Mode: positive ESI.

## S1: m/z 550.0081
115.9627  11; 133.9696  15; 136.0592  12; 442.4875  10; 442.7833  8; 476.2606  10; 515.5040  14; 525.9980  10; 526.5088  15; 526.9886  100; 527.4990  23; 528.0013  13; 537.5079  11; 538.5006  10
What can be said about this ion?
Unknown. Elutes at 1.8 min.

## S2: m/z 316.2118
84.0801  2 = C5H10N+; 115.0396  2 = C5H7O3+; 129.0676  1; 143.0078  1; 144.0640  2 = C6H10NO3+; 159.0671  6 = C10H9NO+•; 161.0789  1; 176.0940  6; 177.0925  2; 216.1238  22 = C10H18NO4+; 218.1354  2; 260.1472  2 = C12H22NO5+ (C4H8 lost); 307.9686  2; 316.2119  100 = C16H30NO5+ (precursor)
Annotation?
C16H30NO5+; most likely C16H29NO5 as [M+H]+. No structure assigned. (p = 0.82). Elutes at 1.9 min.
Structure candidates for C16H29NO5 [M+H]+, most likely first: COC(=O)CCC(=O)OCCN1C(C)(C)CC(O)CC1(C)C (0.44); C=C(CC(=O)OC)OOCCN1C(C)(C)CC(O)CC1(C)C (0.18); not listed (0.38)

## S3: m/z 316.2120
115.0364  2; 116.0730  2; 129.1055  2; 144.0716  2; 159.0651  3 = C7H11O4+; 176.0893  5; 208.1358  2; 216.1209  24 = C10H18NO4+; 217.1218  7; 250.0401  2; 297.1487  3; 306.7500  2; 307.2064  2; 316.2124  100 = C16H30NO5+ (precursor)
Annotation?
C16H30NO5+; most likely C16H29NO5 as [M+H]+. No structure assigned. (p = 0.80). Elutes at 1.9 min.
Structure candidates for C16H29NO5 [M+H]+, most likely first: COC(=O)CCC(=O)OCCN1C(C)(C)CC(O)CC1(C)C (0.41); C=C(CC(=O)OC)OOCCN1C(C)(C)CC(O)CC1(C)C (0.18); not listed (0.41)

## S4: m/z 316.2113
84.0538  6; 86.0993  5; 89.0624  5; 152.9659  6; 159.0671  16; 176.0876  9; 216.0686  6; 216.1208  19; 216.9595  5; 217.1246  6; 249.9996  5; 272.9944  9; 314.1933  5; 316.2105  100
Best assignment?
Ion formula probably C16H30NO5+. This scan alone may not settle the call. Elutes at 1.9 min.

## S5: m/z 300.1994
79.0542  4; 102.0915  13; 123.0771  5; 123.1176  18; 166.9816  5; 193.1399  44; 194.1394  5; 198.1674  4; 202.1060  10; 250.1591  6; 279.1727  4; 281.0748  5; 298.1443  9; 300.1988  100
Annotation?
Unknown. Elutes at 2.0 min.

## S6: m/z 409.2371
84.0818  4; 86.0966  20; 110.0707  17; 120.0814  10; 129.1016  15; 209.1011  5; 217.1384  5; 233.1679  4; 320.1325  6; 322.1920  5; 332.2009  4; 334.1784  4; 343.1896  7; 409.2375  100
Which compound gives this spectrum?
Not annotated. Elutes at 2.1 min.

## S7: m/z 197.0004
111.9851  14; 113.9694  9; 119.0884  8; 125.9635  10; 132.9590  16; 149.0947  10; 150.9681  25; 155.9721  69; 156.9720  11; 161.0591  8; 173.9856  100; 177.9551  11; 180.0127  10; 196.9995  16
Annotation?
Reads as inorganic or metal-containing ion. (p = 0.80). Elutes at 2.1 min.

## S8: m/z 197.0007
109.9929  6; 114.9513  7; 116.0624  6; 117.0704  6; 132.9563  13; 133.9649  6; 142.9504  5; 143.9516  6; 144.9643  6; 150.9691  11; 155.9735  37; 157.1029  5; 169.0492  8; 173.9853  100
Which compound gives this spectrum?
Reads as inorganic or metal-containing ion. (p = 0.80). Elutes at 2.1 min.

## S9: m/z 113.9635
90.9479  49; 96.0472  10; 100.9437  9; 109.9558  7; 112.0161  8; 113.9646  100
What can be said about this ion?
Probably not a sample metabolite as such: iron adduct ion, FeC2H4NO+. This scan alone may not settle the call. (p = 0.90). Elutes at 2.1 min.

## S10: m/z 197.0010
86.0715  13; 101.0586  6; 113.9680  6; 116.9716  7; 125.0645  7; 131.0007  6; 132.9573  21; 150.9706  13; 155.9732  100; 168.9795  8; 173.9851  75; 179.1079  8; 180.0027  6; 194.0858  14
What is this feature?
Reads as inorganic or metal-containing ion. (p = 0.80). Elutes at 2.1 min.

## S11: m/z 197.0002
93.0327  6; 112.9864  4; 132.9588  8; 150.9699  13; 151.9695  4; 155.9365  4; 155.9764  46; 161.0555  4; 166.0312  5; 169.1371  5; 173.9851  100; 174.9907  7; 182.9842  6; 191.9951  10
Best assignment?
Reads as inorganic or metal-containing ion. (p = 0.80). Elutes at 2.1 min.

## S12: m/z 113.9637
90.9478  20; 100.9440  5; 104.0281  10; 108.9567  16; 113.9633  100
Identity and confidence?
Probably not a sample metabolite as such: iron adduct ion, FeC2H4NO+. This scan alone may not settle the call. (p = 0.94). Elutes at 2.1 min.

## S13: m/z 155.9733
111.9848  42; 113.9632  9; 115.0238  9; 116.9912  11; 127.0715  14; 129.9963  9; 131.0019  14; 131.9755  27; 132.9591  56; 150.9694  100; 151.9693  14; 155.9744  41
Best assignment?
Reads as inorganic or metal-containing ion. (p = 0.80). Elutes at 2.1 min.

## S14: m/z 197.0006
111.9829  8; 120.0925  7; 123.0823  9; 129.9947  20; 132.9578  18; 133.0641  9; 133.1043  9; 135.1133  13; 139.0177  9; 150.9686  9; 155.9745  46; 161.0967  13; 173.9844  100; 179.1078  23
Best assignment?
Reads as inorganic or metal-containing ion. (p = 0.80). Elutes at 2.2 min.

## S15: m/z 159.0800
91.0557  22; 98.9731  11; 115.0544  10 = C9H7+ (C2H4O lost); 116.9860  18; 117.0714  13; 119.0499  43; 128.0647  36; 129.0703  76 = C10H9+ (CH2O lost); 131.0859  100 = C10H11+ (CO lost); 132.0875  12; 134.9941  10; 141.0682  12 = C11H9+ (H2O lost); 143.0572  11; 159.0792  68 = C11H11O+ (precursor)
Annotation?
Ion formula C11H11O+; adduct and structure open. This scan alone may not settle the call. (p = 0.98). Elutes at 2.2 min.

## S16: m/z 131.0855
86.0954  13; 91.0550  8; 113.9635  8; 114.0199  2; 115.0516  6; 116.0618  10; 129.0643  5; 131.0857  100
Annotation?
Unknown. Elutes at 2.2 min.

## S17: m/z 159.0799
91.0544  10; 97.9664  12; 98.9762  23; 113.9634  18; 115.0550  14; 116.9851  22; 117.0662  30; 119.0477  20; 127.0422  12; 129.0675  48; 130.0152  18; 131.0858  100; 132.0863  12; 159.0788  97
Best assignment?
Ion formula C11H11O+; adduct and structure open. This scan alone may not settle the call. Elutes at 2.2 min.

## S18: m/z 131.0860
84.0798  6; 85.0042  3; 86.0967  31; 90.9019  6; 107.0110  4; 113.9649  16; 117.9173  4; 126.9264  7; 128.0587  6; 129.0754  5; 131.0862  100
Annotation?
No confident match or formula. Elutes at 2.4 min.

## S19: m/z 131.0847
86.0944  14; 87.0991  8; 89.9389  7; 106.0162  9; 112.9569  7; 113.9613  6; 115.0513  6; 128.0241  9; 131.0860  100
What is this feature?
Ion formula probably C10H11+. This scan alone may not settle the call. Elutes at 2.6 min.

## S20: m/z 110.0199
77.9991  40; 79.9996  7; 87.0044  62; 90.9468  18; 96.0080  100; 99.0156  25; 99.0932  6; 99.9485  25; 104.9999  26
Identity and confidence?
Probably not a sample metabolite as such: magnesium adduct ion, MgC2H4N3O+. (p = 0.92). Elutes at 2.6 min.

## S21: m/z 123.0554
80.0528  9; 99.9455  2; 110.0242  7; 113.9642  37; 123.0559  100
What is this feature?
Ion formula probably C6H7N2O+. Elutes at 2.6 min.

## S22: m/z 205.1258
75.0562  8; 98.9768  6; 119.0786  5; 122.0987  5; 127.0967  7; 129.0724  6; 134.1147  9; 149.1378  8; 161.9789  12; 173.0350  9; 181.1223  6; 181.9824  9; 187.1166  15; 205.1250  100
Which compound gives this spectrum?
Ion formula probably C10H21O2S+. This scan alone may not settle the call. Elutes at 2.6 min.

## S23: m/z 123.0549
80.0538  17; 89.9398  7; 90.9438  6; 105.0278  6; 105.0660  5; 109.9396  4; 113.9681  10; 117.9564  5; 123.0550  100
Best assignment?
Ion formula probably C6H7N2O+. Elutes at 2.6 min.

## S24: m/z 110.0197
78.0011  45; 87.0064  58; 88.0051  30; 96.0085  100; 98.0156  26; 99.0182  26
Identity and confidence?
Probably not a sample metabolite as such: magnesium adduct ion, MgC2H7O2Na+. (p = 0.81). Elutes at 2.7 min.

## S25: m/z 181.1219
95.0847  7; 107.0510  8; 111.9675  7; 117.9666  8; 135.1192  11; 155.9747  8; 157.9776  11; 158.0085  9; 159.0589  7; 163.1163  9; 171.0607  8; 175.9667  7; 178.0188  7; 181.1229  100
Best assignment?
C11H17O2+; most likely C11H16O2 as [M+H]+. No structure assigned. Elutes at 3.0 min.

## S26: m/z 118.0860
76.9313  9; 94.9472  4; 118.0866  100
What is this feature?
Ion formula probably C5H12NO2+. Elutes at 3.2 min.

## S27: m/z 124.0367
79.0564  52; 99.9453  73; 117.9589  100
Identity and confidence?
Reads as inorganic or metal-containing ion. This scan alone may not settle the call. (p = 0.66). Elutes at 3.2 min.

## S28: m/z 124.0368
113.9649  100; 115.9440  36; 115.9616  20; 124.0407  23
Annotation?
Reads as inorganic or metal-containing ion. This scan alone may not settle the call. (p = 0.70). Elutes at 3.2 min.

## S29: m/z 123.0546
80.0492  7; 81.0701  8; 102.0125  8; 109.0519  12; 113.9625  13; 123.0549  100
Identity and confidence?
Ion formula probably C6H7N2O+. Elutes at 3.2 min.

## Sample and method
Mass spectrometer: maXis
Sample: run type: pooled QC
Data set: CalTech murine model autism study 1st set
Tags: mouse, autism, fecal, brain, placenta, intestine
